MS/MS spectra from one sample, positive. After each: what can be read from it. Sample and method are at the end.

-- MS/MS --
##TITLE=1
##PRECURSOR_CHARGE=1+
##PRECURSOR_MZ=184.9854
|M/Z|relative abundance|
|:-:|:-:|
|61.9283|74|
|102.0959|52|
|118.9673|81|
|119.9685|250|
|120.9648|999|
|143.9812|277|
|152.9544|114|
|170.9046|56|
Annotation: Reads as inorganic or metal-containing ion. Estimated probability 0.80. Eluted at 10.4 min.

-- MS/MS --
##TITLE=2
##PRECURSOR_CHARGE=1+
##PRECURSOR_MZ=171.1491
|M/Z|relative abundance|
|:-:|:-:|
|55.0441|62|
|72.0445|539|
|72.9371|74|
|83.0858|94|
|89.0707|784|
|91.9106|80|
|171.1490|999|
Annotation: C9H19N2O+; most likely C9H18N2O as [M+H]+. No structure assigned. Estimated probability 0.89. Eluted at 10.5 min.
Peaks: 72.0445 C3H6NO+ | 83.0858 C6H11+ | 89.0707 C3H9N2O+ | 171.1490 C9H19N2O+ (precursor)
Chance of each structure for C9H18N2O [M+H]+: 3-Cyclohexyl-1,1-dimethylurea, CN(C)C(=O)NC1CCCCC1: 28% | not listed: 72%

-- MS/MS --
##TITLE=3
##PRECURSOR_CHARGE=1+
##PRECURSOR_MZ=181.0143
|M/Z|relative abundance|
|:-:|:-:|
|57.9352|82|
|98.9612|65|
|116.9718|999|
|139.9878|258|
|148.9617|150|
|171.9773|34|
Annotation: Reads as inorganic or metal-containing ion. Estimated probability 0.80. Eluted at 10.5 min.

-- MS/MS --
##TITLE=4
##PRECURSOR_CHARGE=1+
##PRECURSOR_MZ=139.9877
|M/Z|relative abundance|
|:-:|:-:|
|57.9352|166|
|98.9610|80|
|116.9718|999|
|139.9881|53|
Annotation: Reads as inorganic or metal-containing ion. Estimated probability 0.80. Eluted at 10.9 min.

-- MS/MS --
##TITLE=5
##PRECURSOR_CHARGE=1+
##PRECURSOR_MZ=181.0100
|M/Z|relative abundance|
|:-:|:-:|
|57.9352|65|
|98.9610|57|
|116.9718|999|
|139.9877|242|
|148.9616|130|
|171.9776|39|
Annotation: Reads as inorganic or metal-containing ion. Estimated probability 0.80. Eluted at 11.0 min.

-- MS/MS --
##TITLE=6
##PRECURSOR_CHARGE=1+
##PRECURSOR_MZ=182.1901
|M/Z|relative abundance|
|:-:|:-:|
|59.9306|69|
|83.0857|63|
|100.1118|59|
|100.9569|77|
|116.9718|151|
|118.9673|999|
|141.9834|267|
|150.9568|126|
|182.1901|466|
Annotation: The ion is C12H24N+. Much of the strong signal is not assigned to this ion. Eluted at 11.4 min.

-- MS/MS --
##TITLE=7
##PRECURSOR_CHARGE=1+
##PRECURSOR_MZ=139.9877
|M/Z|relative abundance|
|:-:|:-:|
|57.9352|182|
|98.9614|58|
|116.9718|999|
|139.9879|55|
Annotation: Reads as inorganic or metal-containing ion. Estimated probability 0.80. Eluted at 11.4 min.

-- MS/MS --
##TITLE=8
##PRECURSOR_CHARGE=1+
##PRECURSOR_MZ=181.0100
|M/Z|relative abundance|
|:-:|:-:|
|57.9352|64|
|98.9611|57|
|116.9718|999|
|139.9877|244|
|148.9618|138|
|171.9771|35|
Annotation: Reads as inorganic or metal-containing ion. Estimated probability 0.80. Eluted at 11.5 min.

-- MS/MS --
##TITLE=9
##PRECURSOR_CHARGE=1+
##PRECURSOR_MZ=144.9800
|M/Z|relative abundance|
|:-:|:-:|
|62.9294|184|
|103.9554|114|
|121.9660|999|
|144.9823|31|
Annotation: Reads as inorganic or metal-containing ion. A better scan would help confirm this. Estimated probability 0.78. Eluted at 11.6 min.

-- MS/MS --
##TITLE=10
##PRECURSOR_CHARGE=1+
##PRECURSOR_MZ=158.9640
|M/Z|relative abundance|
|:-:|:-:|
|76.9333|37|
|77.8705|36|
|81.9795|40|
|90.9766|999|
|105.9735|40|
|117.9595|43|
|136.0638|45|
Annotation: Reads as inorganic or metal-containing ion. Estimated probability 0.80. Eluted at 11.7 min.

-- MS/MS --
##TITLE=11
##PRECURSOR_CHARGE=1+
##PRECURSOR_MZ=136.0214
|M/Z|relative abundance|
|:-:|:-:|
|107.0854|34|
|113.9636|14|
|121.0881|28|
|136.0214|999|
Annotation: Best ion formula, uncertain: C7H6NS+. Eluted at 11.7 min.

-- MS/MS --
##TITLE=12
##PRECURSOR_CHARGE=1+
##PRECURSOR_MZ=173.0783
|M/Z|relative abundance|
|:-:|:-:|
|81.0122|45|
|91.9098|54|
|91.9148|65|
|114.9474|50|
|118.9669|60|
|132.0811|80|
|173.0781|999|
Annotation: Reads as inorganic or metal-containing ion. A better scan would help confirm this. Estimated probability 0.78. Eluted at 11.7 min.

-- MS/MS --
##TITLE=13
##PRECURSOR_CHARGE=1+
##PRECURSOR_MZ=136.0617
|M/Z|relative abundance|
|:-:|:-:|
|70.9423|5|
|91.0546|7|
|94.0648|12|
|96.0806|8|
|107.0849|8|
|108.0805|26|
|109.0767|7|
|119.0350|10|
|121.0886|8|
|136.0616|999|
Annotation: The ion is C5H6N5+. Eluted at 11.7 min.

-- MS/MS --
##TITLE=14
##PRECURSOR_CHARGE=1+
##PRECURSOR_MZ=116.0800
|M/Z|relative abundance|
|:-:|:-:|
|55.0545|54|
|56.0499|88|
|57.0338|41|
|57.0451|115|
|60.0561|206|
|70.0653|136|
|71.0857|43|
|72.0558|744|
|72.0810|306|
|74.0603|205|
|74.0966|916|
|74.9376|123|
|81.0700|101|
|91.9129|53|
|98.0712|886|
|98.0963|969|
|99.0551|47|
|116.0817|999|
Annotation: C4H10N3O+; most likely C4H9N3O as [M+H]+. No structure assigned. Eluted at 11.7 min.

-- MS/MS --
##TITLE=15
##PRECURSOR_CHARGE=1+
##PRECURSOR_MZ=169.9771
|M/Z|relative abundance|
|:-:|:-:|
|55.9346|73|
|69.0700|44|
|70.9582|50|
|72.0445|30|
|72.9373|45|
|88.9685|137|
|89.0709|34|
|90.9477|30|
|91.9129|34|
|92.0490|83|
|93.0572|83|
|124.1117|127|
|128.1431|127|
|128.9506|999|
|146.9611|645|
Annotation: Reads as inorganic or metal-containing ion. Estimated probability 0.80. Eluted at 11.7 min.

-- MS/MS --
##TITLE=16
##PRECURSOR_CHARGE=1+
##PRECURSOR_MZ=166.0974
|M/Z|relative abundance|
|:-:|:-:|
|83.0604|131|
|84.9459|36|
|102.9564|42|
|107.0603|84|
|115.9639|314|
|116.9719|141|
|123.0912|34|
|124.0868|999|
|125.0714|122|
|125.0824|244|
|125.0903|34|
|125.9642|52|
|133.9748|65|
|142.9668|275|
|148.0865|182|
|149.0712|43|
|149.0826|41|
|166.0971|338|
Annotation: C8H12N3O+; most likely C8H11N3O as [M+H]+. No structure assigned. Estimated probability 0.80. Eluted at 11.8 min.
Peaks: 83.0604 C4H7N2+ | 107.0603 C6H7N2+ | 124.0868 C6H10N3+ | 125.0714 C6H9N2O+ | 148.0865 C8H10N3+ | 149.0712 C8H9N2O+ | 166.0971 C8H12N3O+ (precursor)

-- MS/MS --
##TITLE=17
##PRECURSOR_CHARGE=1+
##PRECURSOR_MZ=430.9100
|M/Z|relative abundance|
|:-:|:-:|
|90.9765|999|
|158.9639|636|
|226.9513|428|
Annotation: Reads as inorganic or metal-containing ion. Estimated probability 0.80. Eluted at 11.8 min.

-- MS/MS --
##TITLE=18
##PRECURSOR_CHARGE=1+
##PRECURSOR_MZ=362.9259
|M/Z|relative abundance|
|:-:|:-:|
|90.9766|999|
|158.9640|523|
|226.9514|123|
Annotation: Probably not a sample metabolite as such: salt cluster ion, C5H5O10Na6+. Estimated probability 0.94. Eluted at 11.8 min.

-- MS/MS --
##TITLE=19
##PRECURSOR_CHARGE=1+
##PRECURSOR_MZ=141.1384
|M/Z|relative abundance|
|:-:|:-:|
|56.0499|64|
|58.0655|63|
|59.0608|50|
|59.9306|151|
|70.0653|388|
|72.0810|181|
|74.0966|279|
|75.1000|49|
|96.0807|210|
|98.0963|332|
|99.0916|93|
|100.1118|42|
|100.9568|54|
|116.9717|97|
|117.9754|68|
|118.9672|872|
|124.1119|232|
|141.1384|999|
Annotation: The ion is C8H17N2+. Estimated probability 0.99. Eluted at 11.8 min.
Peaks: 56.0499 C3H6N+ | 58.0655 C3H8N+ | 59.0608 C2H7N2+ | 70.0653 C4H8N+ | 72.0810 C4H10N+ | 74.0966 C4H12N+ | 96.0807 C6H10N+ | 98.0963 C6H12N+ | 99.0916 C5H11N2+ | 100.1118 C6H14N+ | 124.1119 C8H14N+ | 141.1384 C8H17N2+ (precursor)

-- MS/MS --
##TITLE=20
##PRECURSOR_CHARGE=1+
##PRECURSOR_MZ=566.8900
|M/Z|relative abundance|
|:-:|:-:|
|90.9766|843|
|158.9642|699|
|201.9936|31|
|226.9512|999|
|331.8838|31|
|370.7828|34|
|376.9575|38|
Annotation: Reads as inorganic or metal-containing ion. Estimated probability 0.80. Eluted at 11.8 min.

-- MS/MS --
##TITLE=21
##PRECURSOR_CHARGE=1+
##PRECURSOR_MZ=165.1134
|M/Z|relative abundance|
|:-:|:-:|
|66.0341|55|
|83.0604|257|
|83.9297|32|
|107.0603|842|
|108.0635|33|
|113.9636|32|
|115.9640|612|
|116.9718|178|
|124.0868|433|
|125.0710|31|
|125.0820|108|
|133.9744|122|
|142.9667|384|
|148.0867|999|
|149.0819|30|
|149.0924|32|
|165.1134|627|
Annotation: Best ion formula, uncertain: C8H13N4+. Estimated probability 0.85. Eluted at 11.8 min.
Peaks: 66.0341 C4H4N+ | 83.0604 C4H7N2+ | 107.0603 C6H7N2+ | 124.0868 C6H10N3+ | 125.0820 C5H9N4+ | 148.0867 C8H10N3+ | 165.1134 C8H13N4+ (precursor)

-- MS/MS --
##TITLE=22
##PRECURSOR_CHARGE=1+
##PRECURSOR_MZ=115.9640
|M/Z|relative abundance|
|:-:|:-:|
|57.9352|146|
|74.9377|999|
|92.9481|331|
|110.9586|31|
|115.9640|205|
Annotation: Reads as inorganic or metal-containing ion. Estimated probability 0.80. Eluted at 11.8 min.

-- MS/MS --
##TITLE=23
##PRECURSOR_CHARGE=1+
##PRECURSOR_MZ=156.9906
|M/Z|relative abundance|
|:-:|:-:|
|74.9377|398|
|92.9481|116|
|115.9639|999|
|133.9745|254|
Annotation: Reads as inorganic or metal-containing ion. Estimated probability 0.80. Eluted at 11.8 min.

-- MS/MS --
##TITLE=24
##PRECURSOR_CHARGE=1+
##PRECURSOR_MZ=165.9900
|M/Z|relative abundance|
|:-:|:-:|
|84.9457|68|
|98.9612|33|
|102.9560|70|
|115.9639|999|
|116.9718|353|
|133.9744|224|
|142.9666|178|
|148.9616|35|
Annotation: Reads as inorganic or metal-containing ion. Estimated probability 0.80. Eluted at 11.8 min.

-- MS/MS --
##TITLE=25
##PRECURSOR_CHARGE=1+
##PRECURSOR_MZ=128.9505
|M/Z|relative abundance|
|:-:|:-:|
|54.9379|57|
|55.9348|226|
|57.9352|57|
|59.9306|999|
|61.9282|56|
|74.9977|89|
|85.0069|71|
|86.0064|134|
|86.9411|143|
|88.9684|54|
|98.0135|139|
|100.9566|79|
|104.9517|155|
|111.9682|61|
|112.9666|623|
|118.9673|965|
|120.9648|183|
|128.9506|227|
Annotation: Reads as inorganic or metal-containing ion. Estimated probability 0.80. Eluted at 11.8 min.

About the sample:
Organism or sample type: Mus musculus
Instrument: Q Exactive
Material: uterus
Extract: methanol-water (1:1)
Sex: female
Method: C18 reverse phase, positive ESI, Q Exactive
Title: ABX 3D Mouse Plates 17-21
